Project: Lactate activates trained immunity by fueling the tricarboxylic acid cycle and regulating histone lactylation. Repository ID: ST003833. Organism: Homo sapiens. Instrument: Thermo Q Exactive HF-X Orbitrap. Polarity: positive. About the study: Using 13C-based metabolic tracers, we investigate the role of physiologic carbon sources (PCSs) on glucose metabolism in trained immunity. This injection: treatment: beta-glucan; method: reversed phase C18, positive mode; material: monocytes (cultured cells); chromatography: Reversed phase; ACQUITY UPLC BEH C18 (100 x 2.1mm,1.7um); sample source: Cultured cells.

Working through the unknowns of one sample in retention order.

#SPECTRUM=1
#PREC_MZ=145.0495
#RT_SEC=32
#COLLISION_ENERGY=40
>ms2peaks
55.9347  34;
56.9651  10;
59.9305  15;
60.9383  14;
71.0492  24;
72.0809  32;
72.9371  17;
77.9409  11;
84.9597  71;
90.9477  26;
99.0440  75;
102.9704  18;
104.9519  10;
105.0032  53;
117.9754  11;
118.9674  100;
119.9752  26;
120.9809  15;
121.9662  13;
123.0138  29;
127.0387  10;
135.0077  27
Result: Best ion formula, uncertain: C6H9O4+. Some main peaks are unassigned, so the spectrum may be mixed.

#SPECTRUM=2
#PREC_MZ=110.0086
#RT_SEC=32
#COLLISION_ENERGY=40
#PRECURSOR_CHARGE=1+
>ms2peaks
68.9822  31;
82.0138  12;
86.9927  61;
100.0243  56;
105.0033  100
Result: Reads as magnesium adduct ion (MgC3H4NO2+). (p = 0.97)

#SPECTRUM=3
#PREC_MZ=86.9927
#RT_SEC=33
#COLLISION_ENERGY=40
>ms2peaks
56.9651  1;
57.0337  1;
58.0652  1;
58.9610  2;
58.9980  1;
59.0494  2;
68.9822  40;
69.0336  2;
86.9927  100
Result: Reads as inorganic or metal-containing ion. (p = 0.80)

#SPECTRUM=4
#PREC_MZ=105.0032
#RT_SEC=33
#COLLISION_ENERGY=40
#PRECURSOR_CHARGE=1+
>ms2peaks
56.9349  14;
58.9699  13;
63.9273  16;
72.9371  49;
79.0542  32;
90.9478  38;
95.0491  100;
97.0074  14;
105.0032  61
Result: Unknown.

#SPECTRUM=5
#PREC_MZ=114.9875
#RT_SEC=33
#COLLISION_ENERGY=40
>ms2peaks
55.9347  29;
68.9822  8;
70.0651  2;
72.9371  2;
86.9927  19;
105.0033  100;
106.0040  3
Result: Reads as magnesium adduct ion (MgC2H3O4+). (p = 0.84) The spectrum may be mixed.

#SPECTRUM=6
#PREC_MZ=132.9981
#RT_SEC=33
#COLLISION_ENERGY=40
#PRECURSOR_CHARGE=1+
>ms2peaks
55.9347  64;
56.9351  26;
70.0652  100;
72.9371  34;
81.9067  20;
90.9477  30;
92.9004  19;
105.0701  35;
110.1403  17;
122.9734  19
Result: Reads as inorganic or metal-containing ion. (p = 0.65)

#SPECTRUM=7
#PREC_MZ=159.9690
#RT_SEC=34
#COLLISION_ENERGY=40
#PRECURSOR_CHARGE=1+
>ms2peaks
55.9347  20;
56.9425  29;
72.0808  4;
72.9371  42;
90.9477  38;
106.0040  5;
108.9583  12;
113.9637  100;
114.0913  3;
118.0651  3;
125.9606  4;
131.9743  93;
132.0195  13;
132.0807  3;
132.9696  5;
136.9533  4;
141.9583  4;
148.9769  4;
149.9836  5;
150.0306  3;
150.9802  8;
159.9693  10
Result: Reads as inorganic or metal-containing ion. (p = 0.80)

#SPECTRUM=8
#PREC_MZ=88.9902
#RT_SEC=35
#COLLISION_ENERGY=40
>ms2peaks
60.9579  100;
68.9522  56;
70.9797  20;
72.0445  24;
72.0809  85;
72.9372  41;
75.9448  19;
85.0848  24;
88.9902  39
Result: Reads as inorganic or metal-containing ion. (p = 0.65) The spectrum may be mixed.

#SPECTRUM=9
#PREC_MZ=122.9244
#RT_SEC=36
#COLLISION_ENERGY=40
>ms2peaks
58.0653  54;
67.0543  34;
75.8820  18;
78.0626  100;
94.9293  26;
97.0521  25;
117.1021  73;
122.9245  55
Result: Neutral losses: CO to 94.9293.

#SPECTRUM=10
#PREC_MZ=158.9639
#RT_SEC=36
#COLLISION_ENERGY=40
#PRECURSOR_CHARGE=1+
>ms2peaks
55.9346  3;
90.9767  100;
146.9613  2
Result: Reads as inorganic or metal-containing ion. (p = 0.80)

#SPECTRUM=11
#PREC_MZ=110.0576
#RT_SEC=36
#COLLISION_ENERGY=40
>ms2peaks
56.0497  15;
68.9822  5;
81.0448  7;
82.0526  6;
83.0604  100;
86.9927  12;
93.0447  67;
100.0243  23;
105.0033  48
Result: No annotation. The spectrum may be mixed.

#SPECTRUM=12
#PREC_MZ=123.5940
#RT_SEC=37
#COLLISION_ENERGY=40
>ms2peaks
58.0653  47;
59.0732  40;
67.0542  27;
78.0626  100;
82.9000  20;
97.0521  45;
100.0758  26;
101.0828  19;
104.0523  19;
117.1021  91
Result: Not annotated. The spectrum may be mixed.

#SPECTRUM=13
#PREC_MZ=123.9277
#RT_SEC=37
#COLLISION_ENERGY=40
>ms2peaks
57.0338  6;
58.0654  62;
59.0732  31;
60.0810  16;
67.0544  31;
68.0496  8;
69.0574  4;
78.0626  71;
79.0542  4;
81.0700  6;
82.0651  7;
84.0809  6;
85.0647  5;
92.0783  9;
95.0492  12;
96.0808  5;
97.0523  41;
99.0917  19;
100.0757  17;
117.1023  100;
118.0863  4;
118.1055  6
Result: Unassigned. The spectrum may be mixed.

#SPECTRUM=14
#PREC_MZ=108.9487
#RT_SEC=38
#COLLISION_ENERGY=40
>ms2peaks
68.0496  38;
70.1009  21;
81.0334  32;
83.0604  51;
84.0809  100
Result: Unknown.

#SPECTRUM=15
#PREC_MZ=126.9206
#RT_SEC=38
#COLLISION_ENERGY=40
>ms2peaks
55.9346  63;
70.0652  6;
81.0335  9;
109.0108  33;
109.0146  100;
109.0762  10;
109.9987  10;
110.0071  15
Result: Unknown.
